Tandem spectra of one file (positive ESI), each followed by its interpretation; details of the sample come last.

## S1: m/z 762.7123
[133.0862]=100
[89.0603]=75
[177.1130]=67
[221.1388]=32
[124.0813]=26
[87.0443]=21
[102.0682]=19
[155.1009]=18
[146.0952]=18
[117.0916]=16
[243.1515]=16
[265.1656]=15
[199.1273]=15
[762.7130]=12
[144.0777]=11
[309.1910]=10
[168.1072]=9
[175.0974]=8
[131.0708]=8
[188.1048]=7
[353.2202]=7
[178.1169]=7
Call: By mass alone: 131.0708 C6H11O3+, 117.0916 C6H13O2+, 89.0603 C4H9O2+, 87.0443 C4H7O2+. tR 260 s.

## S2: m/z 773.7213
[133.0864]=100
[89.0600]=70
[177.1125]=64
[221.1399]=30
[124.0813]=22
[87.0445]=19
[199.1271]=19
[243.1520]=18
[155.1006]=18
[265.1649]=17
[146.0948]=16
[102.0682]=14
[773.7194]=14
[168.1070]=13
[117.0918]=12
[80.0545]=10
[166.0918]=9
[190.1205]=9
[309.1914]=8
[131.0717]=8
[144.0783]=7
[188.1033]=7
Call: By mass alone: 117.0918 C6H13O2+, 89.0600 C4H9O2+, 87.0445 C4H7O2+. tR 261 s.

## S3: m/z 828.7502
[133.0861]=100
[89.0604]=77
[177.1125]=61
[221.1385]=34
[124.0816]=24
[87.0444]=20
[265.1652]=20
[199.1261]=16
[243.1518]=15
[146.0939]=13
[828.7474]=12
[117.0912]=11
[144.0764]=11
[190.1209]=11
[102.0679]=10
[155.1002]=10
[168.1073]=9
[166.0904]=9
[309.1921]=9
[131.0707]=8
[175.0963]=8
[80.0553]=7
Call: By mass alone: 131.0707 C6H11O3+, 117.0912 C6H13O2+, 89.0604 C4H9O2+, 87.0444 C4H7O2+. tR 263 s.

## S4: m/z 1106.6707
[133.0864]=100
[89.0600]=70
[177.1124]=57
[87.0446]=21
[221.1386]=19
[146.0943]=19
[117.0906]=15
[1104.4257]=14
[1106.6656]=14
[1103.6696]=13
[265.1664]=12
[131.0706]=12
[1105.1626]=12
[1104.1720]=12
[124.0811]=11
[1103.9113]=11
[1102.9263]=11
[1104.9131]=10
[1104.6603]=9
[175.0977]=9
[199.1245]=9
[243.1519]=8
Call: By mass alone: 131.0706 C6H11O3+, 89.0600 C4H9O2+, 87.0446 C4H7O2+. tR 273 s.

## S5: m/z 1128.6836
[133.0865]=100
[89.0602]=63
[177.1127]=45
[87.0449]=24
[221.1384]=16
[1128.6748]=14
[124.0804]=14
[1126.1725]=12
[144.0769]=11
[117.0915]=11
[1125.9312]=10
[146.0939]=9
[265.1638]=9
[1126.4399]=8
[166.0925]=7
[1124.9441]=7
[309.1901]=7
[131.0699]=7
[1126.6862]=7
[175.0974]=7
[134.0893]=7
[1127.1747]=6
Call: By mass alone: 117.0915 C6H13O2+, 89.0602 C4H9O2+, 87.0449 C4H7O2+. tR 274 s.

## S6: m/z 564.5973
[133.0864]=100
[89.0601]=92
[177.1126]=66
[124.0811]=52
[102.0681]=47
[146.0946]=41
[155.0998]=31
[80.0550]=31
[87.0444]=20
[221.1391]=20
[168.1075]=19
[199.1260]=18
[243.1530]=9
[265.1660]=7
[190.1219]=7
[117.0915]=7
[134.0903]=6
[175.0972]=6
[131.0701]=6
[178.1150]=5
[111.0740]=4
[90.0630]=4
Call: By mass alone: 117.0915 C6H13O2+, 89.0601 C4H9O2+, 87.0444 C4H7O2+. tR 274 s.

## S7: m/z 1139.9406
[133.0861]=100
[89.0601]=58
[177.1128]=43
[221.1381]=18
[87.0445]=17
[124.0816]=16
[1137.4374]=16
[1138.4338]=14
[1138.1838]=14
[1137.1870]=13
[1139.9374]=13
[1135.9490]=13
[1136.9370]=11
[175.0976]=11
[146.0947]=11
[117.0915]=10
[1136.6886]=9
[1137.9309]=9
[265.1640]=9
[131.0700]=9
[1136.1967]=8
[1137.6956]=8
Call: By mass alone: 117.0915 C6H13O2+, 89.0601 C4H9O2+, 87.0445 C4H7O2+. tR 275 s.

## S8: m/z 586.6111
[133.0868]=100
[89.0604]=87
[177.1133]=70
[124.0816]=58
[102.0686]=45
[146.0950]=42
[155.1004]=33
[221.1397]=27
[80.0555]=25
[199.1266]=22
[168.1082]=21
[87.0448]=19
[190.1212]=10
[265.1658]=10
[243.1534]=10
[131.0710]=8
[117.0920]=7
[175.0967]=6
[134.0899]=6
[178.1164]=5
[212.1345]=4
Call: By mass alone: 131.0710 C6H11O3+, 89.0604 C4H9O2+, 87.0448 C4H7O2+. tR 275 s.

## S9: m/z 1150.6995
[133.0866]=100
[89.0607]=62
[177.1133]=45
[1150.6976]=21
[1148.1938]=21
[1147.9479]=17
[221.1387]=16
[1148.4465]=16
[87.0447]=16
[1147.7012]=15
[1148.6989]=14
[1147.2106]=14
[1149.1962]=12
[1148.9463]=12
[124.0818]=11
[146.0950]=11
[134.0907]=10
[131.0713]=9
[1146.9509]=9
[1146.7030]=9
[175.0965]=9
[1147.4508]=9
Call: By mass alone: 87.0447 C4H7O2+. tR 275 s.

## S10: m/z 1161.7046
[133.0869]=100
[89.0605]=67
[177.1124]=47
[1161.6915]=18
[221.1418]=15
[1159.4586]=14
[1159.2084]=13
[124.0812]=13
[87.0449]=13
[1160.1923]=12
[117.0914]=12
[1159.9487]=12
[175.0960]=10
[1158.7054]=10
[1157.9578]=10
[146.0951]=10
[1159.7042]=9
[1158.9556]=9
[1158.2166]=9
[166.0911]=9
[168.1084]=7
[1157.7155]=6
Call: By mass alone: 117.0914 C6H13O2+, 89.0605 C4H9O2+. tR 275 s.

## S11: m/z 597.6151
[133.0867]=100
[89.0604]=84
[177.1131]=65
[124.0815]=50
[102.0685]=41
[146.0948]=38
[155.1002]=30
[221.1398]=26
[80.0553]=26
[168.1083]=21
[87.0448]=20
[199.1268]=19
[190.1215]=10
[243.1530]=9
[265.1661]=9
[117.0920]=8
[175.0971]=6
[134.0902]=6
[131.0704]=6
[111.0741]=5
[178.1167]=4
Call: By mass alone: 131.0704 C6H11O3+, 89.0604 C4H9O2+, 87.0448 C4H7O2+. tR 275 s.

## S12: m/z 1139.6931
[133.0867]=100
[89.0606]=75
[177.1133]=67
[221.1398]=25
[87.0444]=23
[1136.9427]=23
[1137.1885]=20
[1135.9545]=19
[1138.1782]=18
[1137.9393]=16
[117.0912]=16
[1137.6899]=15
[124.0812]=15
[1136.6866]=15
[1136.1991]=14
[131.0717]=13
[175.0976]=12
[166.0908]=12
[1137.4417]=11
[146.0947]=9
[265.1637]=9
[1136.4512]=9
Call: By mass alone: 117.0912 C6H13O2+, 87.0444 C4H7O2+. tR 276 s.

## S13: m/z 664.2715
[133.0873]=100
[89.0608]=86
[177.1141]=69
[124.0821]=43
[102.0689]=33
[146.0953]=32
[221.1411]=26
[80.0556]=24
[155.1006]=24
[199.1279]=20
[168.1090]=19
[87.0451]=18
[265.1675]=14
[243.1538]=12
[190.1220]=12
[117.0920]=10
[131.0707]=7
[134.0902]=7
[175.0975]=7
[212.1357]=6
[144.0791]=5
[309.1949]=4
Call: By mass alone: 146.0953 C10H12N+, 131.0707 C6H11O3+. tR 277 s.

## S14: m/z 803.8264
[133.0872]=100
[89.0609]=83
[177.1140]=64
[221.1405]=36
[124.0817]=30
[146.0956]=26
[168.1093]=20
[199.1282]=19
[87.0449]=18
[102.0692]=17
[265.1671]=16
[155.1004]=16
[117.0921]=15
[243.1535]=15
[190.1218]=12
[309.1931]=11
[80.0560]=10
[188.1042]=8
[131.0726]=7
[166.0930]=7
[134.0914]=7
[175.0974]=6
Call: By mass alone: 146.0956 C10H12N+. tR 277 s.

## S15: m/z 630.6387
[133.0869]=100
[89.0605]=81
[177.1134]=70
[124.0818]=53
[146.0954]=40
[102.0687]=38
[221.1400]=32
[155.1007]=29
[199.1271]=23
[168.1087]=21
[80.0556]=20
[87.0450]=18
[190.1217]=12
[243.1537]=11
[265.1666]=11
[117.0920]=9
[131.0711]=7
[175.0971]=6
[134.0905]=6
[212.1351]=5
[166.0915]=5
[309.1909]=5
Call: By mass alone: 146.0954 C10H12N+, 89.0605 C4H9O2+. tR 278 s.

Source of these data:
Organism or sample type: Homo sapiens
Instrument: maXis impact HD
Study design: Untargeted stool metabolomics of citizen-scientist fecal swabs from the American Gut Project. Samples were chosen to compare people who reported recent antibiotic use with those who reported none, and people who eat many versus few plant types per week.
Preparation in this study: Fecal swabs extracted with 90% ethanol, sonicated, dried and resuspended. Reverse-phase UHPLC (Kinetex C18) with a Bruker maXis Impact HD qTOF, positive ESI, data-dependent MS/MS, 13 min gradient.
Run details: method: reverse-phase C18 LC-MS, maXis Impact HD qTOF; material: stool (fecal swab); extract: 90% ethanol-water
Title: American Gut Phase 1 - Metabolomics
